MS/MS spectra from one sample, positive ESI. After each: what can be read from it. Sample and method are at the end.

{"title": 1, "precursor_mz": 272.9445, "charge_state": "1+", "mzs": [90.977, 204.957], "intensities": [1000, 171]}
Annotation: Reads as inorganic or metal-containing ion. Retention time: 0.6 min.

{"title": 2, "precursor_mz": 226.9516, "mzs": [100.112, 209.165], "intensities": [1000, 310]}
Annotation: Reads as salt cluster ion (C3H3O6Na4+). A better scan would help confirm this. Retention time: 0.6 min.

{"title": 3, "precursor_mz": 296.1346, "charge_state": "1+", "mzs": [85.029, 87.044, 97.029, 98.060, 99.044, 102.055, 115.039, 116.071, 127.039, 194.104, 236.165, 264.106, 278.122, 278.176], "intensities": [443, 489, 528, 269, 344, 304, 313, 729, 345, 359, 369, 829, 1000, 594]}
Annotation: Likely formula C11H21NO8 ([M+H]+, ion C11H22NO8+). A better scan would help confirm this. Retention time: 0.6 min.
Annotated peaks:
  127.039 C6H7O3+
  116.071 C5H10NO2+
  115.039 C5H7O3+
  102.055 C4H8NO2+
  99.044 C5H7O2+
  98.060 C5H8NO+
  97.029 C5H5O2+
  87.044 C4H7O2+
  85.029 C4H5O2+

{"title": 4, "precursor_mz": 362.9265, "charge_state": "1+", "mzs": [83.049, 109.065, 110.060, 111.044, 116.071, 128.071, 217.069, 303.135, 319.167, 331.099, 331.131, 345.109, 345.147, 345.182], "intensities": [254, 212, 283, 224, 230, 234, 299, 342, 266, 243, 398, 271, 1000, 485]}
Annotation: Reads as inorganic or metal-containing ion. A better scan would help confirm this. Retention time: 0.6 min.

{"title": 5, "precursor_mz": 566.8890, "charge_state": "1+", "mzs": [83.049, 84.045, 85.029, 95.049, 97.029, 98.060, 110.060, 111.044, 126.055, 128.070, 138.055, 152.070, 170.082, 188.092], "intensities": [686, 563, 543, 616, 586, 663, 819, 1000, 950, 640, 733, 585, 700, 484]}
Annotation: Reads as inorganic or metal-containing ion. A better scan would help confirm this. Retention time: 0.6 min.

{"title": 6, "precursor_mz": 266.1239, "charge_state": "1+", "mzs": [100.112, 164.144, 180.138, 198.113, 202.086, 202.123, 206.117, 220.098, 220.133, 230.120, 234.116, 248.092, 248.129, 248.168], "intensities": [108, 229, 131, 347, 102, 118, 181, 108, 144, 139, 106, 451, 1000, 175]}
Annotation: The ion is C10H20NO7+. A better scan would help confirm this. Retention time: 0.6 min.

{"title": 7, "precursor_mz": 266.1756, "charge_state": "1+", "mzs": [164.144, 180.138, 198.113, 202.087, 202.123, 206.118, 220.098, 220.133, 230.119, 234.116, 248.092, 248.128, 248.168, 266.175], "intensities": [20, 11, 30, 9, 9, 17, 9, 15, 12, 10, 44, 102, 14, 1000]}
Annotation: The ion is C15H24NO3+. A better scan would help confirm this. Retention time: 0.7 min.

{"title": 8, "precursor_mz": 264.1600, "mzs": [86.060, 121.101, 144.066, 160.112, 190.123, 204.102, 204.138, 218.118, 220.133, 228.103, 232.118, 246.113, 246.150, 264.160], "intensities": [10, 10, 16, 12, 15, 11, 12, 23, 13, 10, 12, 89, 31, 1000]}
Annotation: The ion is C15H22NO3+. Retention time: 0.7 min.
Annotated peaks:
  264.160 C15H22NO3+ (precursor)
  246.150 C15H20NO2+ loss of H2O
  220.133 C13H18NO2+ loss of C2H4O
  218.118 C13H16NO2+ loss of C2H6O
  204.138 C13H18NO+ loss of C2H4O2
  204.102 C12H14NO2+ loss of C3H8O
  190.123 C12H16NO+ loss of C3H6O2
  160.112 C11H14N+
  144.066 C6H10NO3+
  121.101 C9H13+
  86.060 C4H8NO+

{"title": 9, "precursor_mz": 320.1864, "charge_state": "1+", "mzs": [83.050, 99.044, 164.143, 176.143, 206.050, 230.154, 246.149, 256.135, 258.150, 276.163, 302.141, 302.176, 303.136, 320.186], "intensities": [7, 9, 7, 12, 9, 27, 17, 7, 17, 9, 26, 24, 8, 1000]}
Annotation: Ion formula probably C18H26NO4+. Retention time: 0.7 min.
Annotated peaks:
  320.186 C18H26NO4+ (precursor)
  302.176 C18H24NO3+ loss of H2O
  258.150 C16H20NO2+ loss of C2H6O2
  246.149 C15H20NO2+ loss of C3H6O2
  230.154 C15H20NO+ loss of C3H6O3
  176.143 C12H18N+
  164.143 C11H18N+
  99.044 C5H7O2+
  83.050 C5H7O+

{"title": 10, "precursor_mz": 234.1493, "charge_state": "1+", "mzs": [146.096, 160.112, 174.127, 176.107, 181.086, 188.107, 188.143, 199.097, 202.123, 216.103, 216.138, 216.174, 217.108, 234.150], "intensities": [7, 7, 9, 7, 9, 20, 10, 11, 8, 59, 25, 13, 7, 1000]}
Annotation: The ion is C14H20NO2+. Retention time: 0.7 min.

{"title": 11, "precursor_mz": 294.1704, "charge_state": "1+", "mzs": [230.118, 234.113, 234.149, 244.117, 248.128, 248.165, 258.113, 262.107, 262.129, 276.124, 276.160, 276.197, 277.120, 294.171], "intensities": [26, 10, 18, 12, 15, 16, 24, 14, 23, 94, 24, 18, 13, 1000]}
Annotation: The ion is C16H24NO4+. A better scan would help confirm this. Retention time: 0.7 min.

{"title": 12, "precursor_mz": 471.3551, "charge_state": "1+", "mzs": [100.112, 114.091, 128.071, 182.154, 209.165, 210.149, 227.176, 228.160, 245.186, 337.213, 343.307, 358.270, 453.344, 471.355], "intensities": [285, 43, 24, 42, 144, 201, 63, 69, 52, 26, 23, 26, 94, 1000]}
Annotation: Tentatively NCCCCCCNC(=O)CCCCC(=O)NCCCCCCNC(=O)CCCCC(=O)O or a related isomer (C24H46N4O5, [M+H]+). Retention time: 0.7 min.
Structure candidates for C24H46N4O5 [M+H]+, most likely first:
  NCCCCCCNC(=O)CCCCC(=O)NCCCCCCNC(=O)CCCCC(=O)O (0.23)
  none of these (0.77)
Annotated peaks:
  471.355 C24H47N4O5+ (precursor)
  453.344 C24H45N4O4+ loss of H2O
  358.270 C18H36N3O4+
  343.307 C18H39N4O2+
  245.186 C12H25N2O3+
  228.160 C12H22NO3+
  227.176 C12H23N2O2+
  210.149 C12H20NO2+
  209.165 C12H21N2O+
  182.154 C11H20NO+
  128.071 C6H10NO2+
  114.091 C6H12NO+
  100.112 C6H14N+

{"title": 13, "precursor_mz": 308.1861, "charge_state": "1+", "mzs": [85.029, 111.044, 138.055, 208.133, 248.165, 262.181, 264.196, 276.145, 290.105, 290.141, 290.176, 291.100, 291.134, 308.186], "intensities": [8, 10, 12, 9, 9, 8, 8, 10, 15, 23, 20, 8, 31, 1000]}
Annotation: The ion is C17H26NO4+. A better scan would help confirm this. Retention time: 0.7 min.
Annotated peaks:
  308.186 C17H26NO4+ (precursor)
  290.176 C17H24NO3+ loss of H2O
  264.196 C16H26NO2+ loss of CO2
  262.181 C16H24NO2+ loss of CH2O2
  248.165 C15H22NO2+ loss of C2H4O2
  208.133 C12H18NO2+
  138.055 C7H8NO2+
  111.044 C6H7O2+
  85.029 C4H5O2+

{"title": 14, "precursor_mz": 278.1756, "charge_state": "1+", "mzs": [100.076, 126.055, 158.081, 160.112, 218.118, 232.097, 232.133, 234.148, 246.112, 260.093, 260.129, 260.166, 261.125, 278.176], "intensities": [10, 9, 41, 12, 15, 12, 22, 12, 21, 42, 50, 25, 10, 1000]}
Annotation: Ion formula probably C16H24NO3+. Retention time: 0.7 min.
Annotated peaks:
  278.176 C16H24NO3+ (precursor)
  260.166 C16H22NO2+ loss of H2O
  232.133 C14H18NO2+ loss of C2H6O
  218.118 C13H16NO2+ loss of C3H8O
  160.112 C11H14N+
  158.081 C7H12NO3+
  126.055 C6H8NO2+
  100.076 C5H10NO+

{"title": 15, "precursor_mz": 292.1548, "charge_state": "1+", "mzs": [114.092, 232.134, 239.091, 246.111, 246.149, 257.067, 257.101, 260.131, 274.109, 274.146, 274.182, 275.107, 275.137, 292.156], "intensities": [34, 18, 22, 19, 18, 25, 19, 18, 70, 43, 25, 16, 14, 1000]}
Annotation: Precursor loses CH2O2 to 246.149, C2H4O2 to 232.134. Low-mass fragments fit 114.092 C6H12NO+. Retention time: 0.7 min.

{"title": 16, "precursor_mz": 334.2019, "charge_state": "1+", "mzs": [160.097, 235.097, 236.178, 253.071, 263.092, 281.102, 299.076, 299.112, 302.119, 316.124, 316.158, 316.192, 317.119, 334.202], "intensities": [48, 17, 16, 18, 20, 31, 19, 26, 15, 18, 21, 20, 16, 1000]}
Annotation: Likely formula C19H27NO4 ([M+H]+, ion C19H28NO4+). A better scan would help confirm this. Retention time: 0.7 min.
Annotated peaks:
  334.202 C19H28NO4+ (precursor)
  236.178 C15H24O2+•
  235.097 C13H15O4+ loss of C6H13N
  160.097 C7H14NO3+

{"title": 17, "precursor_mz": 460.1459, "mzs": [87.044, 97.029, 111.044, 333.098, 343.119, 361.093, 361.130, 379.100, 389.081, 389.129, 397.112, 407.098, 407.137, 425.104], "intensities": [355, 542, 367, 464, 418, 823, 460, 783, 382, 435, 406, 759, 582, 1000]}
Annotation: Low-mass fragments fit 111.044 C6H7O2+, 97.029 C5H5O2+, 87.044 C4H7O2+. Retention time: 0.7 min.

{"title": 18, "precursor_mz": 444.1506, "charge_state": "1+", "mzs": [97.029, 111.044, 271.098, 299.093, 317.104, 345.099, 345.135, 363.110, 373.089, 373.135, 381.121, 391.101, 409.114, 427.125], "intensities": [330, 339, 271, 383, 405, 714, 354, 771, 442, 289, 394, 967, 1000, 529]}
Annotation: Likely formula C19H22O11 ([M+NH4]+, ion C19H26NO11+). Retention time: 0.7 min.

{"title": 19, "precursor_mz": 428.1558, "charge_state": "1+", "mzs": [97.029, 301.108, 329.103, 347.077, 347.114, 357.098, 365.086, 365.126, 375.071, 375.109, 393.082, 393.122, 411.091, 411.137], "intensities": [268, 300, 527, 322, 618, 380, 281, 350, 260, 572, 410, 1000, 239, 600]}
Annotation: Likely formula C19H22O10 ([M+NH4]+, ion C19H26NO10+). Retention time: 0.8 min.
Annotated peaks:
  375.109 C19H19O8+ loss of 2 H2O + NH3
  365.086 C17H17O9+ loss of C2H9NO
  357.098 C19H17O7+ loss of H9NO3
  347.114 C18H19O7+ loss of CH7NO3
  347.077 C17H15O8+ loss of C2H11NO2
  329.103 C18H17O6+ loss of CH9NO4
  301.108 C17H17O5+
  97.029 C5H5O2+

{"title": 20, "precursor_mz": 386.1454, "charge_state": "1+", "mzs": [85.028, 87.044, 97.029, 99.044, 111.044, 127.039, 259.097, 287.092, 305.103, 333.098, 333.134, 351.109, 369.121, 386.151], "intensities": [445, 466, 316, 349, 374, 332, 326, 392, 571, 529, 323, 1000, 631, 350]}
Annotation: Likely formula C17H20O9 ([M+NH4]+, ion C17H24NO9+). Retention time: 0.8 min.
Annotated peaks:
  333.098 C17H17O7+ loss of 2 H2O + NH3
  305.103 C16H17O6+ loss of CH7NO3
  287.092 C16H15O5+ loss of CH9NO4
  259.097 C15H15O4+
  127.039 C6H7O3+
  111.044 C6H7O2+
  99.044 C5H7O2+
  97.029 C5H5O2+
  87.044 C4H7O2+
  85.028 C4H5O2+

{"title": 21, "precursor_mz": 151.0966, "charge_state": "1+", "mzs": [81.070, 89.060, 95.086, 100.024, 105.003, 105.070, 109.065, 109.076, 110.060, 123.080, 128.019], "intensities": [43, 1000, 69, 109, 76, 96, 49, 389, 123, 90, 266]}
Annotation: [M+H]+ of C6H14O4, probably Triethylene glycol, OCCOCCOCCO. Likely class: Organooxygen compounds. Retention time: 0.8 min.
Structure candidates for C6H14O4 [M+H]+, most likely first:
  Triethylene glycol, OCCOCCOCCO (0.80)
  none of these (0.20)
Annotated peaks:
  89.060 C4H9O2+ (piece *CCOCCO)

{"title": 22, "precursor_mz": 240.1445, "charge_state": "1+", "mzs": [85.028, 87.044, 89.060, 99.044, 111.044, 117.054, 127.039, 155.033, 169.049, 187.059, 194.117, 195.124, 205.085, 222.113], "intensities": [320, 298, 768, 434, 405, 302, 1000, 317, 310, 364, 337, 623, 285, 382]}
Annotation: Ion formula probably C9H22NO6+. The call may need more than this one scan. Retention time: 0.8 min.
Annotated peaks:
  195.124 C8H19O5+ loss of CH3NO
  127.039 C6H7O3+
  117.054 C5H9O3+
  111.044 C6H7O2+
  99.044 C5H7O2+
  89.060 C4H9O2+
  87.044 C4H7O2+
  85.028 C4H5O2+

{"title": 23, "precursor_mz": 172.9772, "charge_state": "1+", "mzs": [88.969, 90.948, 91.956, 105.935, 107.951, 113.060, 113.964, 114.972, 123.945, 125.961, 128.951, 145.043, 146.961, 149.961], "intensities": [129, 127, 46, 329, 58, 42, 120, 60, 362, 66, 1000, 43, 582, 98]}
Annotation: Reads as inorganic or metal-containing ion. Retention time: 0.8 min.

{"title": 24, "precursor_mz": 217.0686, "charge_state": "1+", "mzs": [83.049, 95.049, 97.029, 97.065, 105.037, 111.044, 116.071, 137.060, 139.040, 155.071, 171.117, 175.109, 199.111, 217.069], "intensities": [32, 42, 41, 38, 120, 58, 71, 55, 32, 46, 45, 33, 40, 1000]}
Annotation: Ion formula probably C7H14NaO6+. Retention time: 0.9 min.

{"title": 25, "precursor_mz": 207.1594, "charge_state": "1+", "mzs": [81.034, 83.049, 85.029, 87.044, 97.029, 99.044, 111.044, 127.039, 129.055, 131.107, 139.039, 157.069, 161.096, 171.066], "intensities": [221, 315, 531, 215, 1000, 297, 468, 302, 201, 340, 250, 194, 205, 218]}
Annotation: Ion formula probably C10H23O4+. Retention time: 0.9 min.

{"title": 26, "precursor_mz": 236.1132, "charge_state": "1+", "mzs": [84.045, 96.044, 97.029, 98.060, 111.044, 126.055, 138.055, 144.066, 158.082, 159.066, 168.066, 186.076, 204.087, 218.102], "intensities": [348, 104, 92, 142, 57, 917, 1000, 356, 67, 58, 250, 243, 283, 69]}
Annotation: Likely Methyl 2-acetamido-2-deoxy-glucopyranoside, COC1OC(CO)C(O)C(O)C1NC(C)=O or a close isomer (C9H17NO6, [M+H]+). Retention time: 0.9 min.
Annotated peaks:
  218.102 C9H16NO5+ loss of H2O
  204.087 C8H14NO5+ loss of CH4O
  186.076 C8H12NO4+ loss of CH6O2
  168.066 C8H10NO3+ loss of CH8O3
  159.066 C7H11O4+ loss of C2H7NO2
  158.082 C7H12NO3+ loss of C2H6O3
  144.066 C6H10NO3+ loss of C3H8O3
  138.055 C7H8NO2+ loss of C2H10O4
  126.055 C6H8NO2+
  111.044 C6H7O2+
  98.060 C5H8NO+
  97.029 C5H5O2+
  96.044 C5H6NO+
  84.045 C4H6NO+

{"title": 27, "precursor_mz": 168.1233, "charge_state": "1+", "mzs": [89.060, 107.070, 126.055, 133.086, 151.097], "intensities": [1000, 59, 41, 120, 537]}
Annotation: [M+NH4]+ of C6H14O4, probably Triethylene glycol, OCCOCCOCCO. Retention time: 1.0 min.
Structure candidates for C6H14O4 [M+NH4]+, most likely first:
  Triethylene glycol, OCCOCCOCCO (0.81)
  none of these (0.19)
Annotated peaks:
  151.097 C6H15O4+ loss of NH3
  133.086 C6H13O3+ loss of H2O + NH3
  107.070 C4H11O3+ (piece *OCCOCCO)
  89.060 C4H9O2+ (piece *CCOCCO)

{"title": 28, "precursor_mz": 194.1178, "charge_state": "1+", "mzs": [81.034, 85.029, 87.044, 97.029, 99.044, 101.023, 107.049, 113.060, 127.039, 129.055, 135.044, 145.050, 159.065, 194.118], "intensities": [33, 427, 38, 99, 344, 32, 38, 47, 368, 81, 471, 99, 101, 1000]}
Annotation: Precursor loses C3H9N to 135.044. Low-mass fragments fit 113.060 C6H9O2+, 107.049 C7H7O+, 99.044 C5H7O2+, 97.029 C5H5O2+, 87.044 C4H7O2+, 85.029 C4H5O2+, 81.034 C5H5O+. Retention time: 1.0 min.

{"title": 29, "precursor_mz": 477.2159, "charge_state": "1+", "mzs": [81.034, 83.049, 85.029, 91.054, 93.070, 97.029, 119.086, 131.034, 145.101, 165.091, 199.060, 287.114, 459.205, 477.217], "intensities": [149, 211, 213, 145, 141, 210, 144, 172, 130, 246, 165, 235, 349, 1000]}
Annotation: Ranked ion formulas (unconfirmed): C22H37O9S+, score 0.34. Precursor loses H2O to 459.205. Low-mass fragments fit 165.091 C10H13O2+, 145.101 C11H13+, 131.034 C5H7O4+, 119.086 C9H11+, 97.029 C5H5O2+, 93.070 C7H9+, 91.054 C7H7+, 85.029 C4H5O2+, 83.049 C5H7O+, 81.034 C5H5O+. Retention time: 1.0 min.

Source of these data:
Source given for the study: environmental samples
Mass spectrometer: Q Exactive
Study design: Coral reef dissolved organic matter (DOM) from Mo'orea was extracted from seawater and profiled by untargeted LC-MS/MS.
Setting: coral reef, Mo'orea
Method: Q Exactive LC-MS/MS, PPL extract
Material: seawater DOM (PPL extract)
Title: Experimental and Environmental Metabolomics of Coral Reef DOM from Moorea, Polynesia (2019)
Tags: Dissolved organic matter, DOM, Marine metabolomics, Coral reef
